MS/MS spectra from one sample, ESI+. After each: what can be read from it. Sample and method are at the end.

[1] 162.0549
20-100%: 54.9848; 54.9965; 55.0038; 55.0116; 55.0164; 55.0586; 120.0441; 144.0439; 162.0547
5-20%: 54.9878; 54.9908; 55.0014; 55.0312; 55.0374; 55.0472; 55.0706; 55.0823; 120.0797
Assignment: Likely formula C9H7NO2 ([M+H]+, ion C9H8NO2+). Much of the strong signal is not assigned to this ion. RT 257 s.

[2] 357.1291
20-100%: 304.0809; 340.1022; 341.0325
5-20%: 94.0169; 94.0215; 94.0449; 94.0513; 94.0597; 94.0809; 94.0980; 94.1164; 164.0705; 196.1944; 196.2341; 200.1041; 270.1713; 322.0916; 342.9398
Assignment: Tentative composition C15H21N2O8+. Confidence 0.60. RT 260 s.
Peak assignments: 164.0705 = C9H10NO2+ | 304.0809 = C15H14NO6+ | 322.0916 = C15H16NO7+ | 340.1022 = C15H18NO8+
Chance of each structure for C15H17NO8 [M+NH4]+: 0.10 O=C1NC2C(O)C(O)C(O)C(CO)C2c2cc3c(c(O)c21)OCO3 | 0.90 none of these

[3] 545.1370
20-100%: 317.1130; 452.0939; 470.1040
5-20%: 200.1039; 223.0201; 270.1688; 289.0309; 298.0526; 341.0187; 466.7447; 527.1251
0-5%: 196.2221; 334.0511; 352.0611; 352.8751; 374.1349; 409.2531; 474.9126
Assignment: Likely formula C21H28N4O9S2 ([M+H]+, ion C21H29N4O9S2+). Class: Carboxylic acids and derivatives. Confidence 0.85. RT 272 s.
Peak assignments: 270.1688 = C14H24NO4+ | 334.0511 = C11H16N3O5S2+ | 341.0187 = C11H9N4O7S+ | 352.0611 = C11H18N3O6S2+ | 452.0939 = C19H22N3O6S2+ | 470.1040 = C19H24N3O7S2+ | 527.1251 = C21H27N4O8S2+
Chance of each structure for C21H28N4O9S2 [M+H]+: 0.17 NC(CSSCC(NC(=O)CCC(NC(=O)Cc1ccccc1)C(=O)O)C(=O)NCC(=O)O)C(=O)O (in silico) | 0.83 none of these

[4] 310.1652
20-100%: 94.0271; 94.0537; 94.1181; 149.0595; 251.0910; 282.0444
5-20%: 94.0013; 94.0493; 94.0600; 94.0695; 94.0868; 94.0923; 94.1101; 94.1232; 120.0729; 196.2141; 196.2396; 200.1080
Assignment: Tentative composition C16H24NO5+. A better scan would help confirm this. RT 285 s.

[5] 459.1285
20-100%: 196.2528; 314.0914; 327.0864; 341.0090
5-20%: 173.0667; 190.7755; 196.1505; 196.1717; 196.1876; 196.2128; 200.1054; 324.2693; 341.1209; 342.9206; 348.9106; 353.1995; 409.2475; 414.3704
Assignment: Tentative composition C23H23O10+. RT 293 s.

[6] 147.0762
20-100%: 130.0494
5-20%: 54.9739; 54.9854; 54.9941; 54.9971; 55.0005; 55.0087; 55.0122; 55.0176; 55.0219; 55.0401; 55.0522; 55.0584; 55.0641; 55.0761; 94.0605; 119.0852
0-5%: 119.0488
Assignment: Likely formula C5H10N2O3 ([M+H]+, ion C5H11N2O3+). Confidence 0.77. RT 298 s.
Peak assignments: 55.0176 = C3H3O+ | 130.0494 = C5H8NO3+
Chance of each structure for C5H10N2O3 [M+H]+: 0.11 Glutamine, NC(=O)CCC(N)C(=O)O | 0.89 none of these

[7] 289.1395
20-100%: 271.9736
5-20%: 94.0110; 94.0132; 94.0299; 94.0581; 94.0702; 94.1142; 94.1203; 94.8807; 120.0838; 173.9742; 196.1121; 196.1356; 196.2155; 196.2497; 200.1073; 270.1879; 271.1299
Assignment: Tentative composition C12H21N2O6+. A better scan would help confirm this. Much of the strong signal is not assigned to this ion. RT 298 s.

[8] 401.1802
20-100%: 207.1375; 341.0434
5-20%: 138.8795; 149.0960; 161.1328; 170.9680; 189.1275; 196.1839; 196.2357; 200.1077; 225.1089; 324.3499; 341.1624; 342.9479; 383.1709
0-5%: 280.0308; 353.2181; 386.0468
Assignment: Likely formula C19H28O9 ([M+H]+, ion C19H29O9+). Confidence 0.74. RT 300 s.
Peak assignments: 149.0960 = C10H13O+ | 161.1328 = C12H17+ | 189.1275 = C13H17O+ | 207.1375 = C13H19O2+

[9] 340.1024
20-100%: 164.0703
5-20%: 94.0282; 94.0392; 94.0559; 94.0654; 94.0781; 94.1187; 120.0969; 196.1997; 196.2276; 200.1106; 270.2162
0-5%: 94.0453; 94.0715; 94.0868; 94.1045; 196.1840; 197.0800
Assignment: Tentative composition C15H18NO8+. Confidence 0.63. RT 308 s.
Peak assignments: 94.0282 = C5H4NO+ | 94.0654 = C6H8N+ | 164.0703 = C9H10NO2+

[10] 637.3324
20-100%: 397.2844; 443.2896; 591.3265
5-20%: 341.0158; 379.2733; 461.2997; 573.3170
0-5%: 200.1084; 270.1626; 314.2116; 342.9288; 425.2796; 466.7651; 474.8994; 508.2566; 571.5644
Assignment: Losses from the precursor: CH2O2 to 591.3265. Candidate ion formulas, none certain: C32H49N2O11+ 0.80. Assuming C32H49N2O11+: fragment formulas: 591.3265 C31H47N2O9+, 573.3170 C31H45N2O8+, 461.2997 C26H41N2O5+, 443.2896 C26H39N2O4+, 425.2796 C26H37N2O3+, 397.2844 C25H37N2O2+, 379.2733 C25H35N2O+, 314.2116 C20H28NO2+. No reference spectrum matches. RT 312 s.

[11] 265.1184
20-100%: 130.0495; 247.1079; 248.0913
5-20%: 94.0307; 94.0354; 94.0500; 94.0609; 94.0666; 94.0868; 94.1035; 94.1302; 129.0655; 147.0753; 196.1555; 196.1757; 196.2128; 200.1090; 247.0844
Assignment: Tentative composition C13H17N2O4+. This spectrum alone may not be enough to confirm it. Confidence 0.54. RT 313 s.
Peak assignments: 94.0500 = C2H8NO3+ | 129.0655 = C5H9N2O2+ | 130.0495 = C5H8NO3+ | 147.0753 = C5H11N2O3+ | 247.1079 = C13H15N2O3+ | 248.0913 = C13H14NO4+
Chance of each structure for C13H16N2O4 [M+H]+: 0.37 Phenylacetylglutamine, NC(=O)CCC(NC(=O)Cc1ccccc1)C(=O)O | 0.63 none of these

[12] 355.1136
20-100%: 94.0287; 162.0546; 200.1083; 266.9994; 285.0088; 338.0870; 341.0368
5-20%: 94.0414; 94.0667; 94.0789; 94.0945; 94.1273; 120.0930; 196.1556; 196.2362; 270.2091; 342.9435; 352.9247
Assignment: Losses from the precursor: NH3 to 338.0870. No formula scored well. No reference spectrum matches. RT 320 s.

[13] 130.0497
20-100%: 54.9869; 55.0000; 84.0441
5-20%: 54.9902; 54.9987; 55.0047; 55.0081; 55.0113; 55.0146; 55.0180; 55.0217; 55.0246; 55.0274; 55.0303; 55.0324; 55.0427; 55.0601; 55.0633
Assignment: Likely formula C5H7NO3 ([M+H]+, ion C5H8NO3+). Much of the strong signal is not assigned to this ion. RT 326 s.

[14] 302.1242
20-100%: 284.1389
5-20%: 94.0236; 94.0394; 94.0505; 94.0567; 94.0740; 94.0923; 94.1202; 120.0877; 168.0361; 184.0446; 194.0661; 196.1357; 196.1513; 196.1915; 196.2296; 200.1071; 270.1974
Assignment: Tentative composition C13H20NO7+. A better scan would help confirm this. Much of the strong signal is not assigned to this ion. RT 334 s.

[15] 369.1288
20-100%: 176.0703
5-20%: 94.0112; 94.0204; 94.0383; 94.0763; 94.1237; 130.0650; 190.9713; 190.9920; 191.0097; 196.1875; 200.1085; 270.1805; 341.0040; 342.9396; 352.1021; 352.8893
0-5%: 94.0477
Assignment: Tentative composition C16H21N2O8+. Confidence 0.70. RT 336 s.
Peak assignments: 130.0650 = C9H8N+ | 176.0703 = C10H10NO2+ | 352.1021 = C16H18NO8+

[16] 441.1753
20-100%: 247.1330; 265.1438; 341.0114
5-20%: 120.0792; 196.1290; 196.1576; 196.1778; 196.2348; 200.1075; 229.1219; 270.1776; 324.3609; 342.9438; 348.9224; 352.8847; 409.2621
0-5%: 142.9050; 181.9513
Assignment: The ion is C21H29O10+. RT 361 s.

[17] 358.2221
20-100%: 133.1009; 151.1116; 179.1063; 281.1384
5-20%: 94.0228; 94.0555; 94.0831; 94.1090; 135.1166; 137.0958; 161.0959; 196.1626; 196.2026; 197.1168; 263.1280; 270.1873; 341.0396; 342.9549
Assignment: Likely formula C18H28O6 ([M+NH4]+, ion C18H32NO6+). Confidence 0.74. RT 369 s.
Peak assignments: 133.1009 = C10H13+ | 135.1166 = C10H15+ | 137.0958 = C9H13O+ | 151.1116 = C10H15O+ | 161.0959 = C11H13O+ | 179.1063 = C11H15O2+ | 197.1168 = C11H17O3+ | 263.1280 = C15H19O4+ | 281.1384 = C15H21O5+

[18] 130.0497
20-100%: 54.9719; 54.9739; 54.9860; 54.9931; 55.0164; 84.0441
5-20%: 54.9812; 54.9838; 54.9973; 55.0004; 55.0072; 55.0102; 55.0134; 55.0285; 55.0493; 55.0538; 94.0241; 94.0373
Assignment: The ion is C5H8NO3+. Much of the strong signal is not assigned to this ion. RT 372 s.

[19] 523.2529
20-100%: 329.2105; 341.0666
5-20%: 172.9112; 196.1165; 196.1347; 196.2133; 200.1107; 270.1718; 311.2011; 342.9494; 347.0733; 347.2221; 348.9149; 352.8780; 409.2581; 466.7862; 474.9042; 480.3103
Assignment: Tentative composition C27H39O10+. RT 377 s.

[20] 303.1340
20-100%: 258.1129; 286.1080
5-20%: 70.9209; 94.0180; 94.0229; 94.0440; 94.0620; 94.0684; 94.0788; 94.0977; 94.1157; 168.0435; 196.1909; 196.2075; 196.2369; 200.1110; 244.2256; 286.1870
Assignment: Losses from the precursor: NH3 to 286.1080, CH3NO to 258.1129. No formula scored well. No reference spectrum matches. RT 392 s.

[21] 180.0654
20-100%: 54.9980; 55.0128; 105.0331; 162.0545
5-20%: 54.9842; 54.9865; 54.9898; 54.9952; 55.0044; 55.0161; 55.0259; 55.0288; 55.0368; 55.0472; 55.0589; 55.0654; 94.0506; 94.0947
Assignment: Tentatively Hippuric acid, O=C(O)CNC(=O)c1ccccc1 or a related isomer (C9H9NO3, [M+H]+). Much of the strong signal is not assigned to this ion. RT 404 s.

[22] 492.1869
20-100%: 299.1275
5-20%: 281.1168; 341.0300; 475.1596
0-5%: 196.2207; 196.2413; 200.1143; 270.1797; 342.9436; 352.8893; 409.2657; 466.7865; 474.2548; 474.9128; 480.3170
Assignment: Likely formula C24H26O10 ([M+NH4]+, ion C24H30NO10+). A better scan would help confirm this. Confidence 0.73. RT 406 s.
Peak assignments: 281.1168 = C18H17O3+ | 299.1275 = C18H19O4+ | 475.1596 = C24H27O10+

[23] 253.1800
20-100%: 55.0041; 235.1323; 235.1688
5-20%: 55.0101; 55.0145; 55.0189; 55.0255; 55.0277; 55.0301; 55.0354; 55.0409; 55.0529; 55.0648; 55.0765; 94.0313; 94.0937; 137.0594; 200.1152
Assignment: Losses from the precursor: H2O to 235.1688. No formula scored well. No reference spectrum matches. RT 413 s.

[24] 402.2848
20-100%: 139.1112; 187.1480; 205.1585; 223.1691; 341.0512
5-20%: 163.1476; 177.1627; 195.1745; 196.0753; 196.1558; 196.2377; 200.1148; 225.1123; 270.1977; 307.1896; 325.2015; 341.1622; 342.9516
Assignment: Tentative composition C21H40NO6+. Confidence 0.63. RT 415 s.
Peak assignments: 139.1112 = C9H15O+ | 163.1476 = C12H19+ | 177.1627 = C13H21+ | 187.1480 = C14H19+ | 195.1745 = C13H23O+ | 205.1585 = C14H21O+ | 223.1691 = C14H23O2+ | 307.1896 = C18H27O4+

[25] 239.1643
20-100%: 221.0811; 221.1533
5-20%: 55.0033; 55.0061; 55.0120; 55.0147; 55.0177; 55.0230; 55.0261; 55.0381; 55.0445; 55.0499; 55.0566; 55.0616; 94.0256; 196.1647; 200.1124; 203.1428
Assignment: Tentative composition C14H23O3+. Much of the strong signal is not assigned to this ion. RT 417 s.

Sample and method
Organism or sample type: Homo sapiens
Instrument: LTQ Orbitrap
Material: urine
Method: positive ionization, DDA, LTQ Orbitrap
Treatment: blueberry (Vaccinium corymbosum) supplement
Time: 360 min
Data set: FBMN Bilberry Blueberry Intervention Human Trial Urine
Keywords: Metabolomics, Clinical trial, Human Urine, High Resolution LC-MS
Accession: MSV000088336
